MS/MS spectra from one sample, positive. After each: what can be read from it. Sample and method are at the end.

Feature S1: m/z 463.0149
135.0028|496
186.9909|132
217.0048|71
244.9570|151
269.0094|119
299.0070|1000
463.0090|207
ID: Tentative formulas, best first: C11H17N2O14P2+ 0.15. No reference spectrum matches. Retention 22 s.

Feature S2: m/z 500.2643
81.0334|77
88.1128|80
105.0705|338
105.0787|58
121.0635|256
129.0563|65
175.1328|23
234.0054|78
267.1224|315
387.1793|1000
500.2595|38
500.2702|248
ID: Small ions: 105.0705 C8H9+, 88.1128 C5H14N+. Tentative formulas, best first: C28H38NO7+ 0.34. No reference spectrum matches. Retention 30 s.

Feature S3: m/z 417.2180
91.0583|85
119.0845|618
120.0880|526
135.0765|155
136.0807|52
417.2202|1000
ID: Tentative formulas, best first: C23H33N2O3S+ 0.11. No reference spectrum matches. Retention 37 s.

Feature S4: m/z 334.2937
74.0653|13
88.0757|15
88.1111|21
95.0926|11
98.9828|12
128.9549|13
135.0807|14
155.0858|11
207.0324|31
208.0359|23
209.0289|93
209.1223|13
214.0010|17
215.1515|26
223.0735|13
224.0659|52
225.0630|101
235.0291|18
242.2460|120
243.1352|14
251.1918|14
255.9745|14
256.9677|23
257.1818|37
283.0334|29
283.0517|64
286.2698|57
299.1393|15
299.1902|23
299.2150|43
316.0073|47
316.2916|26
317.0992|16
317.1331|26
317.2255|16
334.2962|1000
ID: Small ions: 88.1111 C5H14N+, 88.0757 C4H10NO+. Formula: undetermined. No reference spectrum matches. Retention 48 s.

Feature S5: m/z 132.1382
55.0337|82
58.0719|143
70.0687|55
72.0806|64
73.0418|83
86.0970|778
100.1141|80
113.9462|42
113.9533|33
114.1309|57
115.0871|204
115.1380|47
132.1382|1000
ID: Precursor loses C2H6O to 86.0970. Small ions: 86.0970 C5H12N+, 72.0806 C4H10N+. Possible markers: 86.0970 (leucine or isoleucine immonium). Tentative formulas, best first: C7H18NO+ 0.15. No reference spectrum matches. Retention 62 s.

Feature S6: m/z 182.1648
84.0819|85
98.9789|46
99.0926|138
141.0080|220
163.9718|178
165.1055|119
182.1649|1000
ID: Small ions: 99.0926 C5H11N2+, 84.0819 C5H10N+. Possible markers: 84.0819 (lysine or pipecolate immonium). Formula: undetermined. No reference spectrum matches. Retention 80 s.

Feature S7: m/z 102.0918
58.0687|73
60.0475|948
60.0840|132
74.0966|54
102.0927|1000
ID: Ion formula probably C5H12NO+. Retention 100 s.

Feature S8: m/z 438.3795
239.1419|46
239.1538|81
421.2556|61
421.3555|245 = C23H49O6+ (loss of NH3)
438.3831|1000 = precursor
ID: C23H52NO6+; most likely C23H48O6 as [M+NH4]+. No structure assigned. Class: Organooxygen compounds. A better scan would help confirm this. Retention 139 s.
Structure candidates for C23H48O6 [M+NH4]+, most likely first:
33% 2-[2-[2-[2-(2-tridecoxyethoxy)ethoxy]ethoxy]ethoxy]ethanol, CCCCCCCCCCCCCOCCOCCOCCOCCOCCO
67% not listed

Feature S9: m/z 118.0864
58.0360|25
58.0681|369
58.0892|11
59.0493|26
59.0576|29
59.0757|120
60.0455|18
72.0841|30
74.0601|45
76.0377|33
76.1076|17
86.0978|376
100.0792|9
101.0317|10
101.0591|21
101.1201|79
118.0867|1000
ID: Composition C5H12NO2+; not identified further. Retention 177 s.

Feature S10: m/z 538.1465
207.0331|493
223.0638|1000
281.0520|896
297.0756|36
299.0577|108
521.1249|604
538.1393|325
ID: Likely siloxane background ion. Retention 261 s.

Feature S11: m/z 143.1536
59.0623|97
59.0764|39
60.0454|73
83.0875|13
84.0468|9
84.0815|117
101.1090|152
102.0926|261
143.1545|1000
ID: C8H19N2+; most likely C8H18N2 as [M+H]+. No structure assigned. Retention 266 s.

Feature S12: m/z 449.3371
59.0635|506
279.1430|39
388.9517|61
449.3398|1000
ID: Ion formula probably C29H46NaO2+. This ion alone may not settle the call. Retention 378 s.

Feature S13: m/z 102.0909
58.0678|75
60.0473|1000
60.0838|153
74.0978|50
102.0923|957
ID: Ion formula probably C5H12NO+. Retention 381 s.

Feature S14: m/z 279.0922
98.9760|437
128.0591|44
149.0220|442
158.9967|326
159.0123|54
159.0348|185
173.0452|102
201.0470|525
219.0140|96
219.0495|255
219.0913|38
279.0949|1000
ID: [M+H]+ of C18H15OP: Triphenylphosphine oxide, O=P(c1ccccc1)(c1ccccc1)c1ccccc1, or an isomer much like it. Retention 382 s.

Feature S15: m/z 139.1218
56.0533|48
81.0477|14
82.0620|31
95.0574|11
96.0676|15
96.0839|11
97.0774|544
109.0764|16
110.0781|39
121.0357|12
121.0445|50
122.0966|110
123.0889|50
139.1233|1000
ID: Precursor loses NH3 to 122.0966. Tentative formulas, best first: C8H15N2+ 0.81. If right, neutral C8H14N2, [M+H]+. Assuming C8H15N2+: fragments: 122.0966 C8H12N+, 97.0774 C5H9N2+. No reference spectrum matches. Retention 405 s.

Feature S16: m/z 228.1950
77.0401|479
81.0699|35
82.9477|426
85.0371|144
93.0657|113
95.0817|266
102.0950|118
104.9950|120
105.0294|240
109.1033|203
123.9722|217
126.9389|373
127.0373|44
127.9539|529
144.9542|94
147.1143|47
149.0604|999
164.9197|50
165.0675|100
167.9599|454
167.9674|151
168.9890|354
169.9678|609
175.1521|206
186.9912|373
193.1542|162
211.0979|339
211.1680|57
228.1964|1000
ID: Ion formula probably C13H26NO2+. Much of the strong signal is not assigned to this ion. Retention 413 s.

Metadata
Method: positive ion mode
Material: lipid standards
Run type: standard
Project: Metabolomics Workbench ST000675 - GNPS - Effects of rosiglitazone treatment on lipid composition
